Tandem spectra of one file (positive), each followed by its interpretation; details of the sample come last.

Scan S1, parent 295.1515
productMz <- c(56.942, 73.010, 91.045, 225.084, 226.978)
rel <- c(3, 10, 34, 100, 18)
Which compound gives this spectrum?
Tentative composition C14H24NaO5+. This ion alone may not settle the call. Much of the strong signal is not assigned to this ion. Elutes at 0.4 min.

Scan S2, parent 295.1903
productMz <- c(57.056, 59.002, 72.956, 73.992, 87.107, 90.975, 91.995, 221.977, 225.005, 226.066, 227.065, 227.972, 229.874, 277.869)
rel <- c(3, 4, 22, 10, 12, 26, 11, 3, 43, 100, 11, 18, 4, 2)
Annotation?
Likely siloxane background ion. This scan alone may not settle the call. Elutes at 0.4 min.

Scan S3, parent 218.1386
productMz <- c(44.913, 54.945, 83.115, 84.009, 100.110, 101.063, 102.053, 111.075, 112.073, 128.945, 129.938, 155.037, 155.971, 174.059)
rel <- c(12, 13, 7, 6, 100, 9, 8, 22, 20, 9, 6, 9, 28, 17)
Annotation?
Tentative composition C10H20NO4+. Much of the strong signal is not assigned to this ion. Elutes at 0.4 min.

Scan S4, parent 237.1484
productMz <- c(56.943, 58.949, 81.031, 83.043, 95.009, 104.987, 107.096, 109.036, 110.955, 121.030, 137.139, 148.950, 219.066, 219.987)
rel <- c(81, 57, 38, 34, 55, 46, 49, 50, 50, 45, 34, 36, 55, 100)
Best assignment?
Tentative composition C14H21O3+. Much of the strong signal is not assigned to this ion. Elutes at 0.4 min.

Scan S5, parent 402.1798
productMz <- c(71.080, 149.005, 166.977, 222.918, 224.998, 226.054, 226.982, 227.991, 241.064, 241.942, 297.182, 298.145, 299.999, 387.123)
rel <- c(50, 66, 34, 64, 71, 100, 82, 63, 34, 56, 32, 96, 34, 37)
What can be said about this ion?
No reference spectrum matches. Formula: undetermined. Elutes at 0.4 min.

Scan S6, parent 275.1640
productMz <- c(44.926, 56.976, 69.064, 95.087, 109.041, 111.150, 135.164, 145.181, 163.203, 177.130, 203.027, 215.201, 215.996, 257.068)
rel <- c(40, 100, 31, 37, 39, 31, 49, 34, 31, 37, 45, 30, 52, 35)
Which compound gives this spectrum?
Tentative composition C17H23O3+. This scan alone may not settle the call. Much of the strong signal is not assigned to this ion. Elutes at 0.4 min.

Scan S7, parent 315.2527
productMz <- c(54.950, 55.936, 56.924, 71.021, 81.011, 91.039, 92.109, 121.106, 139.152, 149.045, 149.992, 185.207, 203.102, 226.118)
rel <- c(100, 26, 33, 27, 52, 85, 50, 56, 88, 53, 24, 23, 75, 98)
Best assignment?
Tentative composition C18H35O4+. Much of the strong signal is not assigned to this ion. Elutes at 0.4 min.

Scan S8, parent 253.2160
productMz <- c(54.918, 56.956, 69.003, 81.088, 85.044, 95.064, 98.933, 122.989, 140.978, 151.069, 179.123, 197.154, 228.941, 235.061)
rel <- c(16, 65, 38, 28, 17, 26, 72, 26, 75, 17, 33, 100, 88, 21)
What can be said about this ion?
Tentative composition C16H29O2+. Much of the strong signal is not assigned to this ion. Elutes at 0.4 min.

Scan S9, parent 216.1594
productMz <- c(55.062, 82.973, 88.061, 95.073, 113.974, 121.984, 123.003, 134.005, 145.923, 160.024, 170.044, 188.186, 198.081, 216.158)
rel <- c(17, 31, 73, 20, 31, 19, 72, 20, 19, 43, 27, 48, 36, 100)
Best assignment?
Tentative composition C11H22NO3+. Much of the strong signal is not assigned to this ion. Elutes at 0.4 min.

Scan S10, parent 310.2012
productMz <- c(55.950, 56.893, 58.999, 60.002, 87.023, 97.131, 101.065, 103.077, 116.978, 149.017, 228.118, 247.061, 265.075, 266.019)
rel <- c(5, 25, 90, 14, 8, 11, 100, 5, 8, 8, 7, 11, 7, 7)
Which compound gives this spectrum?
Tentative composition C17H28NO4+. Much of the strong signal is not assigned to this ion. Elutes at 0.4 min.

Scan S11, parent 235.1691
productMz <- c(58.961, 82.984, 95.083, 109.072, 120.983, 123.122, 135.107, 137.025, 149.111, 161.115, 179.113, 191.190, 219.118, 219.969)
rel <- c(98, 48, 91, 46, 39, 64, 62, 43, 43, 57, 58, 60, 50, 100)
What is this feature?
Tentative composition C15H23O2+. Much of the strong signal is not assigned to this ion. Elutes at 0.4 min.

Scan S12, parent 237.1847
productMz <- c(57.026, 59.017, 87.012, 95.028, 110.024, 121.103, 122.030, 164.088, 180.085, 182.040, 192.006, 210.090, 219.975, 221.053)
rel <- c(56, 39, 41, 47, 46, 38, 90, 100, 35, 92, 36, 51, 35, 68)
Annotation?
Tentative composition C15H25O2+. Much of the strong signal is not assigned to this ion. Elutes at 0.5 min.

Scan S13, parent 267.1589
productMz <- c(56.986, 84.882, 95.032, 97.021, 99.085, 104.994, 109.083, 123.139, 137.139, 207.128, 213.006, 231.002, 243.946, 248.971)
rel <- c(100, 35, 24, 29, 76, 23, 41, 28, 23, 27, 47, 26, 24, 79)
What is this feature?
Tentative composition C15H23O4+. Much of the strong signal is not assigned to this ion. Elutes at 0.5 min.

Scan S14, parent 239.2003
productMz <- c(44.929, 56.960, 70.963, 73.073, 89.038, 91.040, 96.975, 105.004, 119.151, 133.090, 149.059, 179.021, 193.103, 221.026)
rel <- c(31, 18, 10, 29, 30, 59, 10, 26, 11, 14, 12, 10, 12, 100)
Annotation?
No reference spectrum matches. Formula: undetermined. Elutes at 0.5 min.

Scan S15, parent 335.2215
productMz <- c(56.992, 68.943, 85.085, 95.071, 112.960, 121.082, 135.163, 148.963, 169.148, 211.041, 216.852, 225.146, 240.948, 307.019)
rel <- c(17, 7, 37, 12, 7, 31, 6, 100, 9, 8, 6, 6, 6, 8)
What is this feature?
Tentative composition C20H31O4+. Elutes at 0.5 min.

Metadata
Organism or sample type: Homo sapiens
Mass spectrometer: Orbitrap Eclipse
Sample: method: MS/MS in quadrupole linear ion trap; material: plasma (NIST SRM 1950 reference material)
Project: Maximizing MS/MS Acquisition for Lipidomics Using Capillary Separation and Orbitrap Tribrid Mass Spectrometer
